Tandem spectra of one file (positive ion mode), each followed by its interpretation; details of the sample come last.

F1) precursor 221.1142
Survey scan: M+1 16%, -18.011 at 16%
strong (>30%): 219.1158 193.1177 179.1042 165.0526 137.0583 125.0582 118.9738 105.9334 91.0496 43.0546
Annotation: Composition C13H17O3+; not identified further. This scan alone may not settle the call. It comes off at 910 s. CE 20.
Ranked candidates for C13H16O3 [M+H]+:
0.25 pibecarb, CC(C)(C)C(=O)OCC(=O)c1ccccc1
0.75 other
Peak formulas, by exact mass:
m/z 43.0546 C3H7+ loss of C10H10O3
m/z 125.0582 C7H9O2+ loss of C6H8O
m/z 137.0583 C8H9O2+ loss of C5H8O
m/z 165.0526 C9H9O3+ loss of C4H8
m/z 179.1042 C11H15O2+ loss of C2H2O

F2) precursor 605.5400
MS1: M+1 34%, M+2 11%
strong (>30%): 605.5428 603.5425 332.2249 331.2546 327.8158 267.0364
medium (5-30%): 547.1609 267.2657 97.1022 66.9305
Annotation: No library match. No formula scored well. By mass alone: 97.1022 C7H13+. It comes off at 910 s. CE 20.

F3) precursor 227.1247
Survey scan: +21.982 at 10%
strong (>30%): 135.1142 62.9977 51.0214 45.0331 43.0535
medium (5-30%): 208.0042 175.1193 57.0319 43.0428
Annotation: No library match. Tentative formulas, best first: C12H19O4+ 0.19. By mass alone: 57.0319 C3H5O+, 45.0331 C2H5O+, 43.0535 C3H7+. It comes off at 910 s. CE 20.

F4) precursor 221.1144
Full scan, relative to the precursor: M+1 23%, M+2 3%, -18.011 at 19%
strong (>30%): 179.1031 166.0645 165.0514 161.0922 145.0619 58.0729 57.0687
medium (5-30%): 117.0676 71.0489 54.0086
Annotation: Composition C13H17O3+; not identified further. This scan alone may not settle the call. Much of the strong signal is not assigned to this ion. It comes off at 910 s. CE 20.

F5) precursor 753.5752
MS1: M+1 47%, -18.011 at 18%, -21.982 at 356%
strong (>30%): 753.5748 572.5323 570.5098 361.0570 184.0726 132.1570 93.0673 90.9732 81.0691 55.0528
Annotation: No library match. No formula scored well. By mass alone: 55.0528 C4H7+. It comes off at 910 s. CE 20.

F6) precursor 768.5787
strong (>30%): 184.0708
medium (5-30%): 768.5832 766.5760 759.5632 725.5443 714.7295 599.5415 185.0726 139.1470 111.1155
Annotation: Tentative composition C44H83NO7P+. This scan alone may not settle the call. The spectrum may be mixed. It comes off at 910 s. CE 20.
Peak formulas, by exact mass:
m/z 111.1155 C8H15+
m/z 139.1470 C10H19+
m/z 184.0708 C5H15NO4P+
m/z 599.5415 C40H71O3+ loss of C4H12NO4P
m/z 725.5443 C42H78O7P+ loss of C2H5N

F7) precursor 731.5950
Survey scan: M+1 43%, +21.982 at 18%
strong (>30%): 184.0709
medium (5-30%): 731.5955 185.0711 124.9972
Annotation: Composition C41H84N2O6P+; not identified further. This scan alone may not settle the call. It comes off at 910 s. CE 20.
Peak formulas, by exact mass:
m/z 124.9972 C4HN2O3+
m/z 184.0709 C5H15NO4P+
m/z 731.5955 precursor

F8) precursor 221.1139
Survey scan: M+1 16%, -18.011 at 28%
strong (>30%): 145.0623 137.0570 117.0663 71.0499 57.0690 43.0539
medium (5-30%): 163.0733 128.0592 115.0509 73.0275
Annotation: Composition C13H17O3+; not identified further. This scan alone may not settle the call. It comes off at 911 s. CE 20.
Ranked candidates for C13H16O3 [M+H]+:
0.25 pibecarb, CC(C)(C)C(=O)OCC(=O)c1ccccc1
0.75 other
Peak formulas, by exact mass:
m/z 43.0539 C3H7+ loss of C10H10O3
m/z 57.0690 C4H9+ loss of C9H8O3
m/z 71.0499 C4H7O+ loss of C9H10O2
m/z 73.0275 C3H5O2+ loss of C10H12O
m/z 145.0623 C10H9O+ loss of C3H8O2
m/z 163.0733 C10H11O2+ loss of C3H6O

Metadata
Sample origin: Homo sapiens
Instrument: Bruker TIMS tof MS
Sample metadata: extract: FASP filtrate; material: urine; factor: Metabolite peak Area; sample source: Urine; chromatography: Reversed phase; Bruker Intensity Solo 1.8 C18-2 (2.1 × 100 mm 1.8 μm 90 Å)
Study: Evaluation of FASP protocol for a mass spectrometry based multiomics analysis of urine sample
